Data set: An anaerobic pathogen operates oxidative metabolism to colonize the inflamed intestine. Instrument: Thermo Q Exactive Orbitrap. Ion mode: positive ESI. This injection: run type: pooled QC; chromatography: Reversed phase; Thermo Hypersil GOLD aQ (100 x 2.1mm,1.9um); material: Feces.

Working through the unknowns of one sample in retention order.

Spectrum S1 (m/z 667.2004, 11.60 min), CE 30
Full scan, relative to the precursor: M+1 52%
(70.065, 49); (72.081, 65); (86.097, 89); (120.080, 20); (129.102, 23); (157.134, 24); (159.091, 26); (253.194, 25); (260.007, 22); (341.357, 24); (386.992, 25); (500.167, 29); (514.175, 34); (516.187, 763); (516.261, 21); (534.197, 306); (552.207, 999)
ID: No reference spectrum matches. No formula scored well. Low-mass fragments fit 86.097 C5H12N+, 72.081 C4H10N+.

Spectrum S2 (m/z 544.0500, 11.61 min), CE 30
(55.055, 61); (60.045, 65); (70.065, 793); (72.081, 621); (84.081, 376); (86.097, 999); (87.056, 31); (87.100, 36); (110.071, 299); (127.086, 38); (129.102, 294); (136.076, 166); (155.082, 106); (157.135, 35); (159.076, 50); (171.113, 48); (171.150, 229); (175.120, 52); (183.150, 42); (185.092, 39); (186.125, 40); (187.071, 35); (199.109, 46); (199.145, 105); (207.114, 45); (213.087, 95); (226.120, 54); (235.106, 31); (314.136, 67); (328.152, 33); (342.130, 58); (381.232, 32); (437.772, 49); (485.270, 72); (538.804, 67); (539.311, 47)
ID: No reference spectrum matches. No formula scored well. Low-mass fragments fit 171.150 C9H19N2O+, 159.076 C6H11N2O3+, 155.082 C7H11N2O2+, 136.076 C8H10NO+, 129.102 C6H13N2O+, 110.071 C5H8N3+, 86.097 C5H12N+, 84.081 C5H10N+, 72.081 C4H10N+, 70.065 C4H8N+, 60.045 C2H6NO+, 55.055 C4H7+. The spectrum may be mixed.

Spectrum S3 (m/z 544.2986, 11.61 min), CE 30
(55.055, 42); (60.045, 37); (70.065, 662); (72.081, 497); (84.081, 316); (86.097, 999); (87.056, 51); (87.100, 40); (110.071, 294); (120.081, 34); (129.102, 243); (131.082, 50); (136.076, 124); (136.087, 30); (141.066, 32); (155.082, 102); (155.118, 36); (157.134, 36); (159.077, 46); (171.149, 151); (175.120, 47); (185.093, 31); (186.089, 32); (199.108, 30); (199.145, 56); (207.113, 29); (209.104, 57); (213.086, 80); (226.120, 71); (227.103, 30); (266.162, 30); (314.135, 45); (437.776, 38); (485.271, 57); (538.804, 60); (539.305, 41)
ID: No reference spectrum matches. No formula scored well. Low-mass fragments fit 171.149 C9H19N2O+, 155.082 C7H11N2O2+, 129.102 C6H13N2O+, 110.071 C5H8N3+, 87.056 C3H7N2O+, 86.097 C5H12N+, 84.081 C5H10N+, 72.081 C4H10N+, 70.065 C4H8N+. The spectrum may be mixed.
